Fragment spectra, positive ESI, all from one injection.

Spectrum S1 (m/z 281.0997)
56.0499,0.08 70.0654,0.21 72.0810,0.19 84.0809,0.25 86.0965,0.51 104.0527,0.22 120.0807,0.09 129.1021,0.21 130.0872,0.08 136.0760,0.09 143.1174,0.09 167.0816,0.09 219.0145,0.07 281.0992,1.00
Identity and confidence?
Formula candidates: C10H21N2O3S2+ (score 0.37, explains 86%). Fragments with one fitting formula: 136.0760 C8H10NO+, 120.0807 C8H10N+, 86.0965 C5H12N+, 84.0809 C5H10N+, 72.0810 C4H10N+, 70.0654 C4H8N+, 56.0499 C3H6N+. Elutes at 1.8 min.

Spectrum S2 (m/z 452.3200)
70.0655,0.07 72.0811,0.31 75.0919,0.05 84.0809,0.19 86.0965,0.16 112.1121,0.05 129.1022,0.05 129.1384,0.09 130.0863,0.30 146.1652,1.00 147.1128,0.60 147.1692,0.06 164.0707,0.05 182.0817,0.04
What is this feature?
Fragments with one fitting formula: 147.1128 C6H15N2O2+, 146.1652 C7H20N3+, 129.1384 C7H17N2+, 112.1121 C7H14N+, 86.0965 C5H12N+, 84.0809 C5H10N+, 72.0811 C4H10N+, 70.0655 C4H8N+. Elutes at 1.8 min.

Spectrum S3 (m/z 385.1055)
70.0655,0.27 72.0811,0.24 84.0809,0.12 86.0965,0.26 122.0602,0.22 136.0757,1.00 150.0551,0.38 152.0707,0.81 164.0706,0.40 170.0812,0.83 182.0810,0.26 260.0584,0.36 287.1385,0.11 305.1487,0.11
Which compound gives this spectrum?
Formula candidates: C16H21N2O7S+ (score 0.31, explains 97%). Neutral losses: SO3 to 305.1487. Fragments with one fitting formula: 86.0965 C5H12N+, 84.0809 C5H10N+, 72.0811 C4H10N+, 70.0655 C4H8N+. Elutes at 1.8 min.

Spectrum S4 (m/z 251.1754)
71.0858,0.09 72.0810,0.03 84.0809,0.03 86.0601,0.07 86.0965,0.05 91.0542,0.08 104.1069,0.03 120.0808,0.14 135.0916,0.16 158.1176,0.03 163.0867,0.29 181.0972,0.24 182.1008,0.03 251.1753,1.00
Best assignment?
Assigned ions: 181.0972 C9H13N2O2+, 163.0867 C9H11N2O+, 135.0916 C8H11N2+, 120.0808 C8H10N+. Likely formula C14H22N2O2 ([M+H]+, ion C14H23N2O2+). Elutes at 1.8 min.

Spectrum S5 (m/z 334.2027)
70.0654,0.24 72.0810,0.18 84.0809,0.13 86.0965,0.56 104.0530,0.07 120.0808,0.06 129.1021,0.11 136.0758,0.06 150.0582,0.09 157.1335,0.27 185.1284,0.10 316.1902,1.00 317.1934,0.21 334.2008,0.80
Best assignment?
Fragments: 316.1902 C19H26NO3+, 120.0808 C8H10N+, 86.0965 C5H12N+, 84.0809 C5H10N+, 72.0810 C4H10N+, 70.0654 C4H8N+. [M+H]+ of C19H27NO4; best candidate, uncertain: Drotebanol, COc1ccc2c(c1OC)C13CCN(C)C(C2)C1(O)CCC(O)C3. Likely class: Phenanthrenes and derivatives. Elutes at 1.8 min.
Ranked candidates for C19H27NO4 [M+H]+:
Drotebanol, COc1ccc2c(c1OC)C13CCN(C)C(C2)C1(O)CCC(O)C3 70%
other 30%

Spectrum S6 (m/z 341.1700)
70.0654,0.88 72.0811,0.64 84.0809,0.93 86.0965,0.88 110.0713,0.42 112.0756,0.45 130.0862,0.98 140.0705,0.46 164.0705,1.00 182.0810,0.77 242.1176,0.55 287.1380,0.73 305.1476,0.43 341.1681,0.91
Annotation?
Formula candidates: C16H25N2O6+ (score 0.86, explains 96%). Top candidate: [M+H]+ of C16H24N2O6. Assuming C16H25N2O6+: fragment formulas: 164.0705 C9H10NO2+, 130.0862 C6H12NO2+, 84.0809 C5H10N+, 70.0654 C4H8N+. Neutral losses: 2 H2O to 305.1476, 3 H2O to 287.1380. Elutes at 1.8 min.

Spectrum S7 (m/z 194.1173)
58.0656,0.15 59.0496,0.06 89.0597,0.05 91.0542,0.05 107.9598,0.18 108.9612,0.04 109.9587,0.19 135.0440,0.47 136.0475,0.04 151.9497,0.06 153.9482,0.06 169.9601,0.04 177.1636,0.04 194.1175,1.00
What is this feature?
Main product ions: 135.0440 C8H7O2+, 91.0542 C7H7+, 59.0496 C3H7O+, 58.0656 C3H8N+. Likely formula C11H15NO2 ([M+H]+, ion C11H16NO2+). Elutes at 1.8 min.

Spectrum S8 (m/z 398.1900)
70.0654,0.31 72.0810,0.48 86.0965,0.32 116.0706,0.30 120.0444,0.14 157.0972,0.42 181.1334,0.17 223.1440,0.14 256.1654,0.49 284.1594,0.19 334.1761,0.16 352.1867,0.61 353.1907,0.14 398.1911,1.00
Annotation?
Peaks explained: 352.1867 C17H26N3O5+, 256.1654 C12H22N3O3+. Best ion formula, uncertain: C18H28N3O7+. Elutes at 1.8 min.

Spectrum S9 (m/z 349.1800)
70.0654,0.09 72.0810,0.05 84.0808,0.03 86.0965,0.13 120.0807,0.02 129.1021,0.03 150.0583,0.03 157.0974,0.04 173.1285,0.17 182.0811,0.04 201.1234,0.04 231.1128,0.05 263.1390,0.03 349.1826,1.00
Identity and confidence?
Formula candidates: C15H29N2O5S+ (score 0.11, explains 96%). Fragments with one fitting formula: 120.0807 C8H10N+, 86.0965 C5H12N+, 84.0808 C5H10N+, 72.0810 C4H10N+, 70.0654 C4H8N+. Elutes at 1.8 min.

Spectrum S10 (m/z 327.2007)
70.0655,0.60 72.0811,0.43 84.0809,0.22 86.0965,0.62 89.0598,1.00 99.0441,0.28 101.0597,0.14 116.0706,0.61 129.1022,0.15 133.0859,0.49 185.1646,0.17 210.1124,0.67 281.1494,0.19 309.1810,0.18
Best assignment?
Fragments with one fitting formula: 116.0706 C5H10NO2+, 89.0598 C4H9O2+, 86.0965 C5H12N+, 84.0809 C5H10N+, 72.0811 C4H10N+, 70.0655 C4H8N+. Elutes at 1.8 min.

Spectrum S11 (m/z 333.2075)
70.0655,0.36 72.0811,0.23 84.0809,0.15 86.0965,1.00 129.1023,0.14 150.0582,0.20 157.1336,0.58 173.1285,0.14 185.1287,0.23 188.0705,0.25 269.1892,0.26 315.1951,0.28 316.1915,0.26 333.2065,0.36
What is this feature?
Fragments with one fitting formula: 86.0965 C5H12N+, 84.0809 C5H10N+, 72.0811 C4H10N+, 70.0655 C4H8N+. Elutes at 1.8 min.

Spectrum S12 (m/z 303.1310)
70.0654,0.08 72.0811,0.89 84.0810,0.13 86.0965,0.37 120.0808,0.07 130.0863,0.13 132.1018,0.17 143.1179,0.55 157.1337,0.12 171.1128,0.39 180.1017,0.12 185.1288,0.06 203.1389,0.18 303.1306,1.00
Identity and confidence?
Formula candidates: C11H19N4O6+ (score 0.11, explains 91%). Fragments with one fitting formula: 157.1337 C8H17N2O+, 120.0808 C8H10N+, 86.0965 C5H12N+, 84.0810 C5H10N+, 72.0811 C4H10N+, 70.0654 C4H8N+. Elutes at 1.9 min.

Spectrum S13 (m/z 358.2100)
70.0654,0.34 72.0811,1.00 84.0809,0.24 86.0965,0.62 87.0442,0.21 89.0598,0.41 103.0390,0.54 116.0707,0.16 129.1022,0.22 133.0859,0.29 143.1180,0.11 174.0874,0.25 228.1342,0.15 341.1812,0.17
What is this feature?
Fragments with one fitting formula: 116.0707 C5H10NO2+, 103.0390 C4H7O3+, 89.0598 C4H9O2+, 87.0442 C4H7O2+, 86.0965 C5H12N+, 84.0809 C5H10N+, 72.0811 C4H10N+, 70.0654 C4H8N+. Elutes at 1.9 min.

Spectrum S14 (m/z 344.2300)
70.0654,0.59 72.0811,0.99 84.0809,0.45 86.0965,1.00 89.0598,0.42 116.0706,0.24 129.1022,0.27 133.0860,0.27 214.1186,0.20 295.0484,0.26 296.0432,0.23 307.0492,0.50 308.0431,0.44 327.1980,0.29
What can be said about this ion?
Main product ions: 86.0965 C5H12N+, 72.0811 C4H10N+, 70.0654 C4H8N+. Best ion formula, uncertain: C15H30N5O4+. Elutes at 1.9 min.

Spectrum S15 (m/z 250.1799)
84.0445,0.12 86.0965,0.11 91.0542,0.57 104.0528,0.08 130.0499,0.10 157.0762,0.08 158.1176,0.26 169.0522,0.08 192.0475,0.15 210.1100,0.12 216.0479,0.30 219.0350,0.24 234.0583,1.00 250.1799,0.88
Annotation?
Fragments: 158.1176 C8H16NO2+, 91.0542 C7H7+, 84.0445 C4H6NO+. Likely formula C15H24NO2 ([M]+, ion C15H24NO2+). Elutes at 1.9 min.

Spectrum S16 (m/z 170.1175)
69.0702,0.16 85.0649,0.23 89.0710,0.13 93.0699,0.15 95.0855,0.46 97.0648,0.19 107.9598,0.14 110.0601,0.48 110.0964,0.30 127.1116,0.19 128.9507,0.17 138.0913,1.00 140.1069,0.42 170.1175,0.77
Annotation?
Peaks explained: 140.1069 C8H14NO+, 138.0913 C8H12NO+, 110.0964 C7H12N+, 110.0601 C6H8NO+, 95.0855 C7H11+, 85.0649 C5H9O+. Likely formula C9H15NO2 ([M+H]+, ion C9H16NO2+). Elutes at 1.9 min.

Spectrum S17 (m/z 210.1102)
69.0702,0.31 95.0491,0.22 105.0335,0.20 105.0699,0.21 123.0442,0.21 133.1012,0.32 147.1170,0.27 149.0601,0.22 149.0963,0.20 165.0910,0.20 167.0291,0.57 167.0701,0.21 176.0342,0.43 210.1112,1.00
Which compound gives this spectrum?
Composition C9H17NNaO3+; not identified further. This ion alone may not settle the call. Elutes at 1.9 min.

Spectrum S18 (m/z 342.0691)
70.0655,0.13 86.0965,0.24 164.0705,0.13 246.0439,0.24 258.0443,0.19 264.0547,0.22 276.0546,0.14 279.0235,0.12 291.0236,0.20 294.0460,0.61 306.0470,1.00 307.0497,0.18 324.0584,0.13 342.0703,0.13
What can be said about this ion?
Neutral losses: H2O to 324.0584, 2 H2O to 306.0470. Fragments with one fitting formula: 86.0965 C5H12N+, 70.0655 C4H8N+. Elutes at 1.9 min.

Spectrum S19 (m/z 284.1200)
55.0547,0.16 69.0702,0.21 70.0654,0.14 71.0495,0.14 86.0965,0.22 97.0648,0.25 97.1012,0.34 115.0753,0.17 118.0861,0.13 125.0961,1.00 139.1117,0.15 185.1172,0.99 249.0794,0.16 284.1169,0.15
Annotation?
Fragments with one fitting formula: 118.0861 C5H12NO2+, 86.0965 C5H12N+, 71.0495 C4H7O+, 70.0654 C4H8N+, 69.0702 C5H9+, 55.0547 C4H7+. Elutes at 1.9 min.

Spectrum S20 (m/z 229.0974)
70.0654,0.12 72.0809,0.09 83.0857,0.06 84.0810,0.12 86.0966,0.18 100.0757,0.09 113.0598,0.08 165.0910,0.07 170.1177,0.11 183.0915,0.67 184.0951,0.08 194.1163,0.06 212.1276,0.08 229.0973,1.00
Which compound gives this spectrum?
Fragment formulas: 183.0915 C12H11N2+, 70.0654 C4H8N+. Likely formula C13H12N2O2 ([M+H]+, ion C13H13N2O2+). Elutes at 1.9 min.

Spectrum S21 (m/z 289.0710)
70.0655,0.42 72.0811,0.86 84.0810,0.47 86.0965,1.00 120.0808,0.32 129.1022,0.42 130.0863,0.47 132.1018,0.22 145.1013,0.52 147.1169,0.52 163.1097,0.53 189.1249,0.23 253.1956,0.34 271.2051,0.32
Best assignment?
Fragments with one fitting formula: 86.0965 C5H12N+, 84.0810 C5H10N+, 72.0811 C4H10N+, 70.0655 C4H8N+. Elutes at 1.9 min.

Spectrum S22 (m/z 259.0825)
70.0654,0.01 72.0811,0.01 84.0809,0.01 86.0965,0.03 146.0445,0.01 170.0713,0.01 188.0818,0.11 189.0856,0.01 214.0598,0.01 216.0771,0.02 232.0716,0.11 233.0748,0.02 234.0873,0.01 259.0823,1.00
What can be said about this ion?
Likely formula C12H10N4O3 ([M+H]+, ion C12H11N4O3+). Likely class: Pteridines and derivatives. Elutes at 1.9 min.
Ranked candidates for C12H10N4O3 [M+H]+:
11-hydroxylumichrome, Cc1cc2nc3[nH]c(=O)[nH]c(=O)c3nc2cc1CO 17%
8-methoxy-7-methyl-1H-benzo[g]pteridine-2,4-dione, COc1cc2nc3[nH]c(=O)[nH]c(=O)c3nc2cc1C 4%
8-(hydroxymethyl)-7-methyl-1H-benzo[g]pteridine-2,4-dione, Cc1cc2nc3c(=O)[nH]c(=O)nc-3[nH]c2cc1CO (in silico) 3%
other 76%

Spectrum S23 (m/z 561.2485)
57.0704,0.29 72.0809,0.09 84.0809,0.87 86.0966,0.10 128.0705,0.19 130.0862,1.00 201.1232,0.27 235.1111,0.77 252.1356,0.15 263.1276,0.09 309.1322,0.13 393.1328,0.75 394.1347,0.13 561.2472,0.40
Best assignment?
Best ion formula, uncertain: C22H37N6O11+. A better scan would help confirm this. Elutes at 1.9 min.

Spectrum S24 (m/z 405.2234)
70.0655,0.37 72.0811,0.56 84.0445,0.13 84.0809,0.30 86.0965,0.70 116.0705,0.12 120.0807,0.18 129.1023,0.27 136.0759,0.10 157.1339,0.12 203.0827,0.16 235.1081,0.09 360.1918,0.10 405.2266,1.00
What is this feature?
Formula candidates: C19H29N6O4+ (score 0.16, explains 100%). Fragments with one fitting formula: 157.1339 C8H17N2O+, 120.0807 C8H10N+, 116.0705 C5H10NO2+, 86.0965 C5H12N+, 84.0809 C5H10N+, 84.0445 C4H6NO+, 72.0811 C4H10N+, 70.0655 C4H8N+. Elutes at 1.9 min.

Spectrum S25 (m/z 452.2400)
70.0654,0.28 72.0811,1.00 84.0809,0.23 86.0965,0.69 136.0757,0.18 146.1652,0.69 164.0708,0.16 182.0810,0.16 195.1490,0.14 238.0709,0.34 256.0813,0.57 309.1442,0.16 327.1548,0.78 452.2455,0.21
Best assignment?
Fragments with one fitting formula: 146.1652 C7H20N3+, 86.0965 C5H12N+, 84.0809 C5H10N+, 72.0811 C4H10N+, 70.0654 C4H8N+. Elutes at 1.9 min.

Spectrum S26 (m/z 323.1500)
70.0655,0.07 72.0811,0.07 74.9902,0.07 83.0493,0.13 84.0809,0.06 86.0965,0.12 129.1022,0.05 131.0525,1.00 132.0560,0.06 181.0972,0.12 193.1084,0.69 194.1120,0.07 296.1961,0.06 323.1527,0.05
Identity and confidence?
Fragments with one fitting formula: 86.0965 C5H12N+, 84.0809 C5H10N+, 72.0811 C4H10N+, 70.0655 C4H8N+. Elutes at 1.9 min.

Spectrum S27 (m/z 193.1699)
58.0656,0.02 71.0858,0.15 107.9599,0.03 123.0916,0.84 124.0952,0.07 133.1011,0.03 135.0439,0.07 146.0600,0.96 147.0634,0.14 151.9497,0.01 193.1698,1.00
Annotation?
Fragment formulas: 123.0916 C7H11N2+, 71.0858 C5H11+. Composition C12H21N2+; not identified further. Elutes at 1.9 min.

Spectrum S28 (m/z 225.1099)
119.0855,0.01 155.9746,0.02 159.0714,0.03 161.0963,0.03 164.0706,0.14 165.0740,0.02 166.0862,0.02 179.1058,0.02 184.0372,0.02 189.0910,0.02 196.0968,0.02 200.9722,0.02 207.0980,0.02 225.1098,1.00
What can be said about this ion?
Composition C10H18NaO4+; not identified further. This ion alone may not settle the call. Elutes at 1.9 min.

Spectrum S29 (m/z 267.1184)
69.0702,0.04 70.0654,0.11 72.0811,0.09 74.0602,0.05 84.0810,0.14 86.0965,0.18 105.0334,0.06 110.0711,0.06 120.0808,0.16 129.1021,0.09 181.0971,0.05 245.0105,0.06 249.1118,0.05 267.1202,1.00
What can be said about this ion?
Formula candidates: C9H19N2O7+ (score 0.55, explains 66%). Top candidate: [M+H]+ of C9H18N2O7. Assuming C9H19N2O7+: assigned ions: 120.0808 C8H10N+, 86.0965 C5H12N+. Elutes at 1.9 min.

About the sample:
Sample origin: Rattus norvegicus
MS platform: Q Exactive
Material: feces
Title: ONR RatStudy
